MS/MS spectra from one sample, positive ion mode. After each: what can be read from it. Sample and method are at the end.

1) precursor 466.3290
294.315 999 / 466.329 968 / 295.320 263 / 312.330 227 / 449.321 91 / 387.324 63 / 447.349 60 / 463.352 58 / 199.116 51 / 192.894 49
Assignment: Likely the lipid LPE O-18:1 (C23H48NO6P, [M+H]+). tR 8.4 min.
Peak formulas, by exact mass: 294.315 C20H40N+; 466.329 C23H49NO6P+ precursor

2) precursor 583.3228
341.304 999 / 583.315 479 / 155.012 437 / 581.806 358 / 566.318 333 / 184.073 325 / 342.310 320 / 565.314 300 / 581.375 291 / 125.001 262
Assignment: Formula: undetermined. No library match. tR 8.1 min.

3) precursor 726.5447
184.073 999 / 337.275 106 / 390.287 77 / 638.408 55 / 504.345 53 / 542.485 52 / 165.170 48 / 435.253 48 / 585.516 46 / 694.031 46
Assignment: Ion formula probably C41H77NO7P+. Class: Glycerophospholipids. A better scan would help confirm this. tR 8.8 min.
Peak formulas, by exact mass: 184.073 C5H15NO4P+; 337.275 C24H35N+•; 504.345 C26H51NO6P+

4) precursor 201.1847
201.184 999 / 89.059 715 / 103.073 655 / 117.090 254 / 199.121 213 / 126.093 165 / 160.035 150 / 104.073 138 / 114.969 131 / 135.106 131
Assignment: C12H25O2+; most likely C12H24O2 as [M+H]+. No structure assigned. tR 7.9 min.

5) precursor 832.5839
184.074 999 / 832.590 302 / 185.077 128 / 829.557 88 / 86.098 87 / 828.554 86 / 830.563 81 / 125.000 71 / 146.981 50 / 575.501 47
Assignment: Ion formula probably C48H83NO8P+. tR 8.4 min.

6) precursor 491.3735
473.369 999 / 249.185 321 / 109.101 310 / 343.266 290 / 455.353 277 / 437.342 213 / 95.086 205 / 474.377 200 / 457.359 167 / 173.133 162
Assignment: Ion formula C30H51O5+; adduct and structure open. tR 8.5 min.

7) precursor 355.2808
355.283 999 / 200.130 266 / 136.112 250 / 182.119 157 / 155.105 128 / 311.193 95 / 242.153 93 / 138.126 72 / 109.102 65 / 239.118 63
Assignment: Small ions: 136.112 C9H14N+. Formula: undetermined. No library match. tR 8.7 min.

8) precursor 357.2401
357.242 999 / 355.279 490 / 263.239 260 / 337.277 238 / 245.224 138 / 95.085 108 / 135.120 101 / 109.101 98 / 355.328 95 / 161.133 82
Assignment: Small ions: 161.133 C12H17+, 109.101 C8H13+, 95.085 C7H11+. Formula: undetermined. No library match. tR 8.9 min.

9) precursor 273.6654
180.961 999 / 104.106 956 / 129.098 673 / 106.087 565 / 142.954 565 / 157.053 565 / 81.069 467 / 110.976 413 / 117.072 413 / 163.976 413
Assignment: Reads as inorganic or metal-containing ion. A better scan would help confirm this. tR 7.8 min.

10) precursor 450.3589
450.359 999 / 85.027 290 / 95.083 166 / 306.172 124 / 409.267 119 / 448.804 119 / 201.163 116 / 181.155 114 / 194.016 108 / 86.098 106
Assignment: Ion formula C27H48NO4+; adduct and structure open. A better scan would help confirm this. tR 7.7 min.

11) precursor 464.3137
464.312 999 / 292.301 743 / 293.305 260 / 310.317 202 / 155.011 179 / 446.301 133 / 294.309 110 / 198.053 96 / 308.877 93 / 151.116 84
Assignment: Ion formula C23H47NO6P+; adduct and structure open. tR 7.7 min.

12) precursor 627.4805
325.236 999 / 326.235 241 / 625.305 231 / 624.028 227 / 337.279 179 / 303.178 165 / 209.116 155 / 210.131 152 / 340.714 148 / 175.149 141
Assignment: Ion formula probably C34H68NaO8+. This ion alone may not settle the call. Some main peaks are unassigned, so the spectrum may be mixed. tR 8.3 min.

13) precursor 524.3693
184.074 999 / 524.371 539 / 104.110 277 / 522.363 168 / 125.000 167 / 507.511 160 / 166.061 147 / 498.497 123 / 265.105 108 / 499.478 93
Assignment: Ion formula C26H55NO7P+; adduct and structure open. A better scan would help confirm this. tR 8.6 min.

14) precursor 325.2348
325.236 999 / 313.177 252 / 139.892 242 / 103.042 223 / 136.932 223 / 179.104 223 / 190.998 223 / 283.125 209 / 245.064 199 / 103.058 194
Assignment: Ion formula C17H34NaO4+; adduct and structure open. This ion alone may not settle the call. Some main peaks are unassigned, so the spectrum may be mixed. tR 8.3 min.

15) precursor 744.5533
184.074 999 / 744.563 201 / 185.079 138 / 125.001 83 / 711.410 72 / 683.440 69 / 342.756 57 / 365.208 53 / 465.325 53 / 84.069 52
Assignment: Ion formula C41H79NO8P+; adduct and structure open. tR 7.8 min.

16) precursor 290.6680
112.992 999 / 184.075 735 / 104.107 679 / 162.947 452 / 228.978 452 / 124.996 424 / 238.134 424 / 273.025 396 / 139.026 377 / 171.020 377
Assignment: Formula: undetermined. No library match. tR 8.2 min.

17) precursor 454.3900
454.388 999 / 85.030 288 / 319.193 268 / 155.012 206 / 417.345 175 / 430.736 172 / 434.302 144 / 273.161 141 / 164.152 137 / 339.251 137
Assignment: Ion formula probably C27H52NO4+. A better scan would help confirm this. Some main peaks are unassigned, so the spectrum may be mixed. tR 8.8 min.

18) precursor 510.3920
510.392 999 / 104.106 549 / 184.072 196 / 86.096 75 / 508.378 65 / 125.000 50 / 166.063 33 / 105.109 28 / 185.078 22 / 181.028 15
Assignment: Likely the lipid LPC O-18:0 (C26H56NO6P, [M+H]+). tR 8.4 min.
Peak formulas, by exact mass: 86.096 C5H12N+; 104.106 C5H14NO+; 125.000 C2H6O4P+; 166.063 C5H13NO3P+; 510.392 C26H57NO6P+ precursor

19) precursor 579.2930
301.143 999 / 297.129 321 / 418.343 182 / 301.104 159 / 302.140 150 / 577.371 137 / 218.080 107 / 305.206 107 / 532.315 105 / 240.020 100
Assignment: Ion formula probably C32H44NaO8+. A better scan would help confirm this. tR 7.9 min.
Peak formulas, by exact mass: 301.104 C15H18NaO5+; 301.143 C18H21O4+

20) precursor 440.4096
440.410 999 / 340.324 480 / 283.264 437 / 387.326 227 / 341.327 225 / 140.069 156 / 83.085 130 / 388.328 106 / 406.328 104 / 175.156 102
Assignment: Ion formula probably C27H54NO3+. tR 8.2 min.

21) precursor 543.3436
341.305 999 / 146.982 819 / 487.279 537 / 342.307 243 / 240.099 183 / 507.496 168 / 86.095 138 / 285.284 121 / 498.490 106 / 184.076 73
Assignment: Mass differences fit C4H8 to 487.279. Formula: undetermined. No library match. tR 8.0 min.

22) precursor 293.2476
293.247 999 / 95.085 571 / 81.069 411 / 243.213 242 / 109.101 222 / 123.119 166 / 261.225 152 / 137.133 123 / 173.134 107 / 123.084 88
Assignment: Ion formula C19H33O2+; adduct and structure open. A better scan would help confirm this. tR 8.7 min.
Peak formulas, by exact mass: 81.069 C6H9+; 95.085 C7H11+; 109.101 C8H13+; 137.133 C10H17+; 293.247 C19H33O2+ precursor

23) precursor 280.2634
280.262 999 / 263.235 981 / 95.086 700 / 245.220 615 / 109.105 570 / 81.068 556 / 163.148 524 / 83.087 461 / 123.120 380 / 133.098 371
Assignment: Ion formula C18H34NO+; adduct and structure open. Some main peaks are unassigned, so the spectrum may be mixed. tR 8.7 min.

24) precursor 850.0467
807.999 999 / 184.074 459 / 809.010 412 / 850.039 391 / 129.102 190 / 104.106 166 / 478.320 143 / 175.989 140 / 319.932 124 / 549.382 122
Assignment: Mass differences fit C3H6 to 807.999. Small ions: 129.102 C6H13N2O+. Formula: undetermined. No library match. tR 8.5 min.

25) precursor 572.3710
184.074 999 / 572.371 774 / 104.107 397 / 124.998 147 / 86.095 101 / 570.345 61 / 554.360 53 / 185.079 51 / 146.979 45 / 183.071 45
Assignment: Tentatively the lipid LPC 22:4 (C30H54NO7P, [M+H]+). A better scan would help confirm this. tR 7.7 min.
Peak formulas, by exact mass: 86.095 C5H12N+; 104.107 C5H14NO+; 124.998 C2H6O4P+; 184.074 C12H10NO+; 554.360 C30H53NO6P+; 572.371 C30H55NO7P+ precursor

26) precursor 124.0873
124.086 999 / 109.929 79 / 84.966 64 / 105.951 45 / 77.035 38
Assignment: Ion formula C6H10N3+; adduct and structure open. A better scan would help confirm this. tR 7.9 min.

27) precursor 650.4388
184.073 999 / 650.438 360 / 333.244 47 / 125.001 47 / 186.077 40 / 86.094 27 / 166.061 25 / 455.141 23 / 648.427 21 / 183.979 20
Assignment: Ion formula C33H65NO9P+; adduct and structure open. Class: Glycerophospholipids. A better scan would help confirm this. tR 8.7 min.
Peak formulas, by exact mass: 184.073 C5H15NO4P+; 650.438 C33H65NO9P+ precursor

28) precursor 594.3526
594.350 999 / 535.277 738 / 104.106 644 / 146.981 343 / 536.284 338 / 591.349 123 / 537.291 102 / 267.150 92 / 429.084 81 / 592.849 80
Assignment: Tentatively the lipid LPC 22:4 (C30H54NO7P, [M+Na]+). tR 7.7 min.
Peak formulas, by exact mass: 104.106 C5H14NO+; 146.981 C2H5NaO4P+; 535.277 C27H45NaO7P+; 536.284 C27H46NaO7P+•; 594.350 C30H54NNaO7P+ precursor

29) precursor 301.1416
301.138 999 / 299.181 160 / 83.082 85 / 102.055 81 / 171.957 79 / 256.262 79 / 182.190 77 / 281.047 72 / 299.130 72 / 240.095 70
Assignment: Ion formula probably C16H22NaO4+. A better scan would help confirm this. tR 7.9 min.

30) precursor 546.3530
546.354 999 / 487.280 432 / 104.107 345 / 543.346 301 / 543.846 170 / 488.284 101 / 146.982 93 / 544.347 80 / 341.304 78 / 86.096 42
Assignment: Tentatively the lipid LPC 18:0 (C26H54NO7P, [M+Na]+). tR 8.2 min.
Peak formulas, by exact mass: 86.096 C5H12N+; 104.107 C5H14NO+; 146.982 C2H5NaO4P+; 341.304 C21H41O3+; 487.280 C23H45NaO7P+; 546.354 C26H54NNaO7P+ precursor

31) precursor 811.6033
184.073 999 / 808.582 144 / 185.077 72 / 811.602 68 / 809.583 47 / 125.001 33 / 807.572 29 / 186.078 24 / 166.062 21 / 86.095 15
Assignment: Likely the lipid PC 38:4 (C46H84NO8P, [M+H]+). The selected precursor is its M+1 isotope peak. tR 8.5 min.

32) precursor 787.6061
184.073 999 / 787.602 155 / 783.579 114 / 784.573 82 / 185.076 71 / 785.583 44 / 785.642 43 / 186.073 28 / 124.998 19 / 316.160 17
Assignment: Ion formula C44H85NO8P+; adduct and structure open. Class: Glycerophospholipids. The selected precursor is its M+1 isotope peak. tR 8.1 min.

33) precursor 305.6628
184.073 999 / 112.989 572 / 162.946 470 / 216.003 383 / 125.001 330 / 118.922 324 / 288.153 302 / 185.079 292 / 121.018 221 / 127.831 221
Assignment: Formula: undetermined. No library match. tR 7.7 min.

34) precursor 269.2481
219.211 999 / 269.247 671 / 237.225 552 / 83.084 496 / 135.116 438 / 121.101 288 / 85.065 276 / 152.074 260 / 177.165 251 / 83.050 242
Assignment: Ion formula C17H33O2+; adduct and structure open. A better scan would help confirm this. tR 8.5 min.

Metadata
Organism: Homo sapiens
Instrument: maXis 4G
Preparation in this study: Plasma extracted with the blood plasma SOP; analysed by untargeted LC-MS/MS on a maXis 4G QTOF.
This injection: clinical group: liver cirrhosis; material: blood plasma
Dataset: Nobel twin study blood plasma
Keywords: blood, serum, twins, NAFLD, Cirrhosis
